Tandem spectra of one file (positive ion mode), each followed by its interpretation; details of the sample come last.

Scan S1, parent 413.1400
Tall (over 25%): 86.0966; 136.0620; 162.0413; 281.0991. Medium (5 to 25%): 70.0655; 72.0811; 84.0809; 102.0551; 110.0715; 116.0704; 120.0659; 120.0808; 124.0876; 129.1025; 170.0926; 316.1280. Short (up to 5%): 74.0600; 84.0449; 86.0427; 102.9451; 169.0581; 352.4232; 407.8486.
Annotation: [M+H]+ of C15H20N6O8, probably N6-Threonylcarbamoyladenosine, CC(O)C(NC(=O)Nc1ncnc2c1ncn2C1OC(CO)C(O)C1O)C(=O)O. Likely class: Purine nucleosides. Retention time: 110 s.
Possible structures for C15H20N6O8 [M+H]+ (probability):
70% N6-Threonylcarbamoyladenosine, CC(O)C(NC(=O)Nc1ncnc2c1ncn2C1OC(CO)C(O)C1O)C(=O)O
30% none of these
Peak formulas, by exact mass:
281.0991: C10H13N6O4+ (piece *n1cnc2c(NC(=O)NC(C(=O)O)C(C)O)ncnc21)
170.0926: C7H12N3O2+
162.0413: C6H4N5O+
136.0620: C5H6N5+ protonated adenine
124.0876: C6H10N3+
120.0808: C8H10N+
120.0659: C4H10NO3+ (piece *NC(C(=O)O)C(C)O)
116.0704: C5H10NO2+
110.0715: C5H8N3+
102.0551: C4H8NO2+
86.0966: C5H12N+
84.0809: C5H10N+
74.0600: C3H8NO+
72.0811: C4H10N+
70.0655: C4H8N+

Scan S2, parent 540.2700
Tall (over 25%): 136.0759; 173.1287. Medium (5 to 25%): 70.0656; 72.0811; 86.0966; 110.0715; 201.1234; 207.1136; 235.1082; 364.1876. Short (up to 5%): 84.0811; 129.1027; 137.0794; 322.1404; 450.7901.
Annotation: Ion formula probably C21H42N5O9S+. Another ion of the same compound would help confirm this. Retention time: 111 s.
Peak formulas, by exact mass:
364.1876: C18H26N3O5+ (C3H16N2O4S lost)
235.1082: C12H15N2O3+
207.1136: C11H15N2O2+
201.1234: C9H17N2O3+
173.1287: C8H17N2O2+
136.0759: C8H10NO+
110.0715: C5H8N3+
86.0966: C5H12N+
72.0811: C4H10N+
70.0656: C4H8N+

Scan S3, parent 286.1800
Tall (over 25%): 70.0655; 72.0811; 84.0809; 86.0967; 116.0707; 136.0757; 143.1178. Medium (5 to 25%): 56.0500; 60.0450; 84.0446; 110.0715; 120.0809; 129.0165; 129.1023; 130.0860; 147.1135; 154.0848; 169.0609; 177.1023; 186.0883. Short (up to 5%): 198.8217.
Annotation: Ranked ion formulas (unconfirmed): C18H24NO2+ (66% of fragment height). Top candidate: [M+H]+ of C18H23NO2. If C18H24NO2+: fragments: 136.0757 C8H10NO+, 130.0860 C6H12NO2+, 120.0809 C8H10N+, 116.0707 C5H10NO2+, 86.0967 C5H12N+, 84.0809 C5H10N+, 84.0446 C4H6NO+, 72.0811 C4H10N+, 70.0655 C4H8N+, 60.0450 C2H6NO+, 56.0500 C3H6N+. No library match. Retention time: 111 s.

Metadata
Organism or sample type: Mus musculus
Acquired on: Q Exactive
Extract: methanol-water (1:1)
Method: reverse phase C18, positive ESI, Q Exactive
Material: colon
Study: ABX 3D Mouse Plates 1-16
